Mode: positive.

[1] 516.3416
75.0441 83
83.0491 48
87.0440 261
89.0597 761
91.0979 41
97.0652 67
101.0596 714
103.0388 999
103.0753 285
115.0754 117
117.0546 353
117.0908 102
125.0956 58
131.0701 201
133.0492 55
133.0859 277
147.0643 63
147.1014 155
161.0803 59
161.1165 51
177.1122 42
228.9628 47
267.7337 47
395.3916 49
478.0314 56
Small ions: 161.1165 C8H17O3+, 147.1014 C7H15O3+, 133.0492 C5H9O4+, 131.0701 C6H11O3+, 125.0956 C8H13O+, 117.0908 C6H13O2+, 117.0546 C5H9O3+, 115.0754 C6H11O2+, 103.0753 C5H11O2+, 103.0388 C4H7O3+, 101.0596 C5H9O2+, 89.0597 C4H9O2+, 87.0440 C4H7O2+, 75.0441 C3H7O2+. Possible markers: 89.0597 (polyethylene glycol unit). Candidate ion formulas, none certain: C25H52NNaO6P+ (89% of fragment height). Observed at 3.7 min.

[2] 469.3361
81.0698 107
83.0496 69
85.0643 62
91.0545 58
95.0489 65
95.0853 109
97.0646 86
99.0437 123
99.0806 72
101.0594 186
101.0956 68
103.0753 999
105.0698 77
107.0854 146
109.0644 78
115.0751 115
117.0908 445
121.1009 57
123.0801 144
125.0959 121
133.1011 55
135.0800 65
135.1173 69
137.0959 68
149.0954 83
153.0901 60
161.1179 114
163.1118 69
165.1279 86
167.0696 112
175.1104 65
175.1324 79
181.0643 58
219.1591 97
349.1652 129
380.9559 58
Tentative composition C23H49O9+. Observed at 4.1 min.
Chance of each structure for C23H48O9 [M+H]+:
CCOCC(O)COC(C)COC(C)COC(C)COC(C)COC(C)COC(C)CO: 0.37
something else: 0.63
Fragment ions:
81.0698: C6H9+
83.0496: C5H7O+
85.0643: C5H9O+
91.0545: C7H7+
95.0489: C6H7O+
95.0853: C7H11+
97.0646: C6H9O+
99.0437: C5H7O2+
99.0806: C6H11O+
101.0594: C5H9O2+
101.0956: C6H13O+
103.0753: C5H11O2+
105.0698: C8H9+
107.0854: C8H11+
109.0644: C7H9O+
115.0751: C6H11O2+
117.0908: C6H13O2+
121.1009: C9H13+
123.0801: C8H11O+
125.0959: C8H13O+
135.0800: C9H11O+
135.1173: C10H15+
137.0959: C9H13O+
149.0954: C10H13O+
153.0901: C9H13O2+
161.1179: C8H17O3+
163.1118: C11H15O+
165.1279: C11H17O+
167.0696: C9H11O3+
175.1324: C9H19O3+
219.1591: C11H23O4+

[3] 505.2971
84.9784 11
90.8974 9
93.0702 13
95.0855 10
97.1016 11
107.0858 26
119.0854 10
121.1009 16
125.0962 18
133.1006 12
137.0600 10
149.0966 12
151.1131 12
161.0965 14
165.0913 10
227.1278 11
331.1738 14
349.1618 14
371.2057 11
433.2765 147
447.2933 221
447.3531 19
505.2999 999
Tentative composition C23H46NaO10+. This ion alone may not settle the call. Observed at 4.2 min.
Fragment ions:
93.0702: C7H9+
95.0855: C7H11+
97.1016: C7H13+
107.0858: C8H11+
119.0854: C9H11+
121.1009: C9H13+
125.0962: C8H13O+
137.0600: C8H9O2+
149.0966: C10H13O+
161.0965: C11H13O+
165.0913: C10H13O2+
227.1278: C12H19O4+
433.2765: C20H42NaO8+ (loss of C3H4O2)
505.2999: C23H46NaO10+ precursor

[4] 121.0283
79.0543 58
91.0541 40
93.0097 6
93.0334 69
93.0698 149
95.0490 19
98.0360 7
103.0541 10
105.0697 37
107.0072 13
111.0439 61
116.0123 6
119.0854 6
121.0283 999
Composition C7H5O2+; not identified further. Observed at 4.3 min.

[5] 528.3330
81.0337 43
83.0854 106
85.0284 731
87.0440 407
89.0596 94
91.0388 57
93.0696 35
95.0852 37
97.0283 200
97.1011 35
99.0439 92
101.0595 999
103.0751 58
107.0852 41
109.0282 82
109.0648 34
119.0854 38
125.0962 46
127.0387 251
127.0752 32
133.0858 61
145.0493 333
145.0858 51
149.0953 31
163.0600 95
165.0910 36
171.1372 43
Small ions: 163.0600 C6H11O5+, 145.0858 C7H13O3+, 145.0493 C6H9O4+, 127.0387 C6H7O3+, 109.0282 C6H5O2+, 103.0751 C5H11O2+, 101.0595 C5H9O2+, 99.0439 C5H7O2+, 97.0283 C5H5O2+, 91.0388 C3H7O3+, 89.0596 C4H9O2+, 87.0440 C4H7O2+, 85.0284 C4H5O2+, 83.0854 C6H11+. Candidate ion formulas, none certain: C31H46NO6+ (100% of fragment height). Observed at 4.8 min.

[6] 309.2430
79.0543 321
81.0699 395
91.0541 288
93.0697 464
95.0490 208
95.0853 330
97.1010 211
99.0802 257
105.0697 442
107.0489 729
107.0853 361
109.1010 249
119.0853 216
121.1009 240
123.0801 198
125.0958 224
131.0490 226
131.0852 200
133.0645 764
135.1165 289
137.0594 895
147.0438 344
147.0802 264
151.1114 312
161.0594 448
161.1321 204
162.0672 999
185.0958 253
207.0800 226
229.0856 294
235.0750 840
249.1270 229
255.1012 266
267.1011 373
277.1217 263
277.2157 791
Ion C19H33O3+, likely [M+H]+ of C19H32O3; structure open. Observed at 4.8 min.
Fragment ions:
79.0543: C6H7+
81.0699: C6H9+
91.0541: C7H7+
93.0697: C7H9+
95.0490: C6H7O+
95.0853: C7H11+
97.1010: C7H13+
99.0802: C6H11O+
105.0697: C8H9+
107.0489: C7H7O+
107.0853: C8H11+
109.1010: C8H13+
119.0853: C9H11+
121.1009: C9H13+
123.0801: C8H11O+
125.0958: C8H13O+
131.0490: C9H7O+
131.0852: C10H11+
133.0645: C9H9O+
135.1165: C10H15+
137.0594: C8H9O2+
147.0802: C10H11O+
151.1114: C10H15O+
161.1321: C12H17+
277.2157: C18H29O2+ (loss of CH4O)

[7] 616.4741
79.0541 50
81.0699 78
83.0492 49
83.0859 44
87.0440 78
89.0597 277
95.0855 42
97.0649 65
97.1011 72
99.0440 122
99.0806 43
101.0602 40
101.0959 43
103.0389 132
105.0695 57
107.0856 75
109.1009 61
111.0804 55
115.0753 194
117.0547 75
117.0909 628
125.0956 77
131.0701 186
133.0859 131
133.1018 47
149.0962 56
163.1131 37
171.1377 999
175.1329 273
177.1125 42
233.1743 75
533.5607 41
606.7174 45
Small ions: 171.1377 C10H19O2+, 149.0962 C10H13O+, 131.0701 C6H11O3+, 125.0956 C8H13O+, 117.0909 C6H13O2+, 117.0547 C5H9O3+, 115.0753 C6H11O2+, 111.0804 C7H11O+, 109.1009 C8H13+, 107.0856 C8H11+, 105.0695 C8H9+, 103.0389 C4H7O3+, 99.0440 C5H7O2+, 97.1011 C7H13+, 97.0649 C6H9O+, 89.0597 C4H9O2+, 87.0440 C4H7O2+, 81.0699 C6H9+. Possible markers: 89.0597 (polyethylene glycol unit). Observed at 5.0 min.

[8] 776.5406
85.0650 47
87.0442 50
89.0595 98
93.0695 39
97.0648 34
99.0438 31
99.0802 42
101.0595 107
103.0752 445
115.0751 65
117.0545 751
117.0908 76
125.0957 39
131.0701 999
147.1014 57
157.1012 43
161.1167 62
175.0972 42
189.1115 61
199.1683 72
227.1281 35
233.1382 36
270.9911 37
Small ions: 161.1167 C8H17O3+, 147.1014 C7H15O3+, 131.0701 C6H11O3+, 117.0908 C6H13O2+, 117.0545 C5H9O3+, 115.0751 C6H11O2+, 103.0752 C5H11O2+, 101.0595 C5H9O2+, 89.0595 C4H9O2+. Observed at 5.2 min.

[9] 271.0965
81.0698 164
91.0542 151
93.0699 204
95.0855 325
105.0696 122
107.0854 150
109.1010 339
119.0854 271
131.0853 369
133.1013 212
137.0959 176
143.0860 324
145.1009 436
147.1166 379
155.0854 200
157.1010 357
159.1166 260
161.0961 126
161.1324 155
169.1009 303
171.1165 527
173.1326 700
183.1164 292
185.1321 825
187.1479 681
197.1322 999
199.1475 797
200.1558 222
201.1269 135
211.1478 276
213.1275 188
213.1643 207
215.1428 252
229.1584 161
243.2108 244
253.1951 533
Small ions: 169.1009 C13H13+, 157.1010 C12H13+, 155.0854 C12H11+, 145.1009 C11H13+, 131.0853 C10H11+, 119.0854 C9H11+, 107.0854 C8H11+, 105.0696 C8H9+, 93.0699 C7H9+, 91.0542 C7H7+, 81.0698 C6H9+. Possible markers: 91.0542 (benzyl or tropylium). Observed at 5.3 min.

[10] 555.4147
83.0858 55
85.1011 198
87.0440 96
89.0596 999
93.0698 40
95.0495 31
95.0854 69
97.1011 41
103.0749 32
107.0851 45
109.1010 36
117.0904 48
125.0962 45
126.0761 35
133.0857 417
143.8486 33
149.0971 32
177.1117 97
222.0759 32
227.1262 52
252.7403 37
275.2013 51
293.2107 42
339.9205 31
Small ions: 95.0854 C7H11+, 89.0596 C4H9O2+, 87.0440 C4H7O2+, 85.1011 C6H13+, 83.0858 C6H11+. Possible markers: 89.0596 (polyethylene glycol unit). Observed at 5.9 min.

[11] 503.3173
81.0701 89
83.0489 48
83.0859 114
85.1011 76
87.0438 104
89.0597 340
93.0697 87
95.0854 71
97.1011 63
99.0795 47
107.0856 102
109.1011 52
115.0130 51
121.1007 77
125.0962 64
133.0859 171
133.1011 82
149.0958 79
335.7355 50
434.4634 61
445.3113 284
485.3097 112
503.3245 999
Small ions: 149.0958 C10H13O+, 125.0962 C8H13O+, 121.1007 C9H13+, 109.1011 C8H13+, 107.0856 C8H11+, 97.1011 C7H13+, 95.0854 C7H11+, 93.0697 C7H9+, 89.0597 C4H9O2+, 87.0438 C4H7O2+, 85.1011 C6H13+, 83.0859 C6H11+, 83.0489 C5H7O+, 81.0701 C6H9+. Possible markers: 89.0597 (polyethylene glycol unit). Observed at 5.9 min.

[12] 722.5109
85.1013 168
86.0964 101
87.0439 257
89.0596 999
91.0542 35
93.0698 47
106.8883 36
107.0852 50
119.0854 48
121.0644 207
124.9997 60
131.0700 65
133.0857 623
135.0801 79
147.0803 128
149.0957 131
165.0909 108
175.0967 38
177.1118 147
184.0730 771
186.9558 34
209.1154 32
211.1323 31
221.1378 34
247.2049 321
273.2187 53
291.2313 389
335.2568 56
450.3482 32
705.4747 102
Tentative composition C41H73NO7P+. This spectrum alone may not be enough to confirm it. Observed at 6.4 min.
Fragment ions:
85.1013: C6H13+
86.0964: C5H12N+
87.0439: C4H7O2+
93.0698: C7H9+
107.0852: C8H11+
119.0854: C9H11+
121.0644: C8H9O+
124.9997: C2H6O4P+
131.0700: C6H11O3+
135.0801: C9H11O+
147.0803: C10H11O+
149.0957: C10H13O+
165.0909: C10H13O2+
184.0730: C5H15NO4P+
247.2049: C17H27O+
291.2313: C19H31O2+
335.2568: C21H35O3+

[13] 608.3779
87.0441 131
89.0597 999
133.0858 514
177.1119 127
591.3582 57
Small ions: 89.0597 C4H9O2+, 87.0441 C4H7O2+. Possible markers: 89.0597 (polyethylene glycol unit). Candidate ion formulas, none certain: C33H54NO9+ (93% of fragment height). Top candidate: [M+NH4]+ of C33H50O9. Observed at 6.4 min.

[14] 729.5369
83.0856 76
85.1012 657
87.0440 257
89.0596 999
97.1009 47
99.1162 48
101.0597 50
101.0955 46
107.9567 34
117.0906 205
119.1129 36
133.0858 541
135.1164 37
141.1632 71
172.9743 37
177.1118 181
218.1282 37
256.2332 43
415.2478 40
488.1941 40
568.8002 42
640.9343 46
Ion C37H77O13+, likely [M+H]+ of C37H76O13; structure open. This scan alone may not settle the call. Observed at 6.7 min.
Chance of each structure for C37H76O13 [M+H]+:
CCCCCCCCCCCCCOCCOCCOCCOCCOCCOCCOCCOCCOCCOCCOCCOCCO: 0.29
CC(C)CCCCCCCCCCOCCOCCOCCOCCOCCOCCOCCOCCOCCOCCOCCOCCO: 0.03
something else: 0.68
Fragment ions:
83.0856: C6H11+
85.1012: C6H13+
87.0440: C4H7O2+
89.0596: C4H9O2+
97.1009: C7H13+
99.1162: C7H15+
101.0597: C5H9O2+
101.0955: C6H13O+
117.0906: C6H13O2+
141.1632: C10H21+
177.1118: C8H17O4+

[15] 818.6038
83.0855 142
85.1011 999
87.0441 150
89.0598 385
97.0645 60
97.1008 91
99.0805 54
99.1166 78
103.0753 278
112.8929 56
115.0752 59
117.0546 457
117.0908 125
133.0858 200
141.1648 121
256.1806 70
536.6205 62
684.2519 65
Small ions: 117.0908 C6H13O2+, 117.0546 C5H9O3+, 115.0752 C6H11O2+, 103.0753 C5H11O2+, 99.1166 C7H15+, 99.0805 C6H11O+, 97.1008 C7H13+, 97.0645 C6H9O+, 89.0598 C4H9O2+, 87.0441 C4H7O2+, 85.1011 C6H13+, 83.0855 C6H11+. Possible markers: 89.0598 (polyethylene glycol unit). Observed at 7.2 min.

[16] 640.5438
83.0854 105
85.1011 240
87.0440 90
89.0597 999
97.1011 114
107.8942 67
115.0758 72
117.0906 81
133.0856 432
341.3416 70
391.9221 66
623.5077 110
Small ions: 117.0906 C6H13O2+, 97.1011 C7H13+, 89.0597 C4H9O2+, 87.0440 C4H7O2+, 85.1011 C6H13+, 83.0854 C6H11+. Possible markers: 89.0597 (polyethylene glycol unit). Observed at 8.4 min.

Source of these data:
Study organism: Homo sapiens
Acquired on: Q Exactive
Extract: ethanol
Material: surface swab
Setting: house
Study: Homechem LCMS data
